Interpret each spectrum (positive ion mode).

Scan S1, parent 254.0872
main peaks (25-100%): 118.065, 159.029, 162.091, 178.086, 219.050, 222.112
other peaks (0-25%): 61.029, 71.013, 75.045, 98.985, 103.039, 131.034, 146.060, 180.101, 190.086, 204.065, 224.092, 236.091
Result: Tentative composition C8H16NO8+. This spectrum alone may not be enough to confirm it. Energy setting: 27.5.

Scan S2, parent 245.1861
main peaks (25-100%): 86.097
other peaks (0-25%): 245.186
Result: Tentatively Leucylleucine, CC(C)CC(N)C(=O)NC(CC(C)C)C(=O)O or a related isomer (C12H24N2O3, [M+H]+). Class: Carboxylic acids and derivatives. Energy setting: 27.5.
Structure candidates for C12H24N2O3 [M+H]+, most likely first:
  0.53 Leucylleucine, CC(C)CC(N)C(=O)NC(CC(C)C)C(=O)O
  0.07 H-Leu-Ile-OH, CCC(C)C(NC(=O)C(N)CC(C)C)C(=O)O
  0.04 H-Ile-Leu-OH, CCC(C)C(N)C(=O)NC(CC(C)C)C(=O)O
  0.36 none of these
Annotated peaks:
  m/z 245.186 precursor
  m/z 86.097 C5H12N+

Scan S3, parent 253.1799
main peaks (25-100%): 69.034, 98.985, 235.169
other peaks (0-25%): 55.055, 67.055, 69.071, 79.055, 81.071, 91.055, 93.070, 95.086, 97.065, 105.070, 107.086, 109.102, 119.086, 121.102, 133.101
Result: Tentatively the lipid FA 15:3;O (C15H24O3, [M+H]+). Energy setting: 27.5.
Annotated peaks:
  m/z 235.169 C15H23O2+ loss of H2O
  m/z 133.101 C10H13+
  m/z 121.102 C9H13+
  m/z 119.086 C9H11+
  m/z 109.102 C8H13+
  m/z 107.086 C8H11+
  m/z 105.070 C8H9+
  m/z 97.065 C6H9O+
  m/z 95.086 C7H11+
  m/z 93.070 C7H9+
  m/z 91.055 C7H7+
  m/z 81.071 C6H9+
  m/z 79.055 C6H7+
  m/z 69.071 C5H9+
  m/z 69.034 C4H5O+
  m/z 67.055 C5H7+
  m/z 55.055 C4H7+

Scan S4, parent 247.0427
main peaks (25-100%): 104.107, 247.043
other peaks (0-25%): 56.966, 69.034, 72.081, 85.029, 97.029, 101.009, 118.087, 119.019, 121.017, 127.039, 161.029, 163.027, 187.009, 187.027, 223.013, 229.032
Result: Tentative composition C7H12NaO8+. Energy setting: 27.5.

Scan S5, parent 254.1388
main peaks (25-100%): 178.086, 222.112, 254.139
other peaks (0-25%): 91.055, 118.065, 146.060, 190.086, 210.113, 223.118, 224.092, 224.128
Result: Tentative composition C13H20NO4+. Energy setting: 27.5.
Annotated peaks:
  m/z 254.139 precursor
  m/z 224.092 C11H14NO4+ loss of C2H6
  m/z 222.112 C12H16NO3+ loss of CH4O
  m/z 190.086 C11H12NO2+ loss of C2H8O2
  m/z 178.086 C10H12NO2+ loss of C3H8O2
  m/z 118.065 C8H8N+

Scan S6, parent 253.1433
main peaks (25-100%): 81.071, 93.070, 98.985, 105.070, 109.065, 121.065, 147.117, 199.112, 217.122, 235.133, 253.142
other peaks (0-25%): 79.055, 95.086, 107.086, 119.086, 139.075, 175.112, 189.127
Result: Neutral losses: H2O to 235.133, 2 H2O to 217.122, 3 H2O to 199.112, C6H10O4 to 107.086. Low-mass fragments fit 147.117 C11H15+, 121.065 C8H9O+, 119.086 C9H11+, 109.065 C7H9O+, 107.086 C8H11+, 105.070 C8H9+, 95.086 C7H11+, 93.070 C7H9+, 79.055 C6H7+. No confident formula. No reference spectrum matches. Energy setting: 27.5.

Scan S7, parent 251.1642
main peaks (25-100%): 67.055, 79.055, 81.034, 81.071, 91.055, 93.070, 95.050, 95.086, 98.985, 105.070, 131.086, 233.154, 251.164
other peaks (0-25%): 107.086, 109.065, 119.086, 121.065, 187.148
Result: The ion is C15H23O3+. Energy setting: 27.5.
Structure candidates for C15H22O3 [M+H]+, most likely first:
  0.19 11-(furan-2-yl)undec-9-enoic acid, O=C(O)CCCCCCCC=CCc1ccco1
  0.81 none of these
Annotated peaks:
  m/z 251.164 precursor
  m/z 233.154 C15H21O2+ loss of H2O
  m/z 187.148 C14H19+ loss of CH2O2 + H2O
  m/z 131.086 C10H11+
  m/z 121.065 C8H9O+
  m/z 119.086 C9H11+
  m/z 109.065 C7H9O+
  m/z 107.086 C8H11+
  m/z 105.070 C8H9+
  m/z 95.086 C7H11+
  m/z 95.050 C6H7O+
  m/z 93.070 C7H9+
  m/z 91.055 C7H7+
  m/z 81.071 C6H9+
  m/z 81.034 C5H5O+
  m/z 79.055 C6H7+
  m/z 67.055 C5H7+

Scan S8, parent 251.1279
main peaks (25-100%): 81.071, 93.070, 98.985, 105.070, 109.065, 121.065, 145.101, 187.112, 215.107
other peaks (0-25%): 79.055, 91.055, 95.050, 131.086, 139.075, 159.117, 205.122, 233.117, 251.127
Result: The ion is C14H19O4+. Energy setting: 27.5.
Annotated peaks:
  m/z 251.127 precursor
  m/z 233.117 C14H17O3+ loss of H2O
  m/z 215.107 C14H15O2+ loss of 2 H2O
  m/z 205.122 C13H17O2+ loss of CH2O2
  m/z 187.112 C13H15O+ loss of CH2O2 + H2O
  m/z 159.117 C12H15+ loss of C2H4O4
  m/z 145.101 C11H13+
  m/z 139.075 C8H11O2+
  m/z 131.086 C10H11+
  m/z 121.065 C8H9O+
  m/z 109.065 C7H9O+
  m/z 105.070 C8H9+
  m/z 95.050 C6H7O+
  m/z 93.070 C7H9+
  m/z 91.055 C7H7+
  m/z 81.071 C6H9+
  m/z 79.055 C6H7+
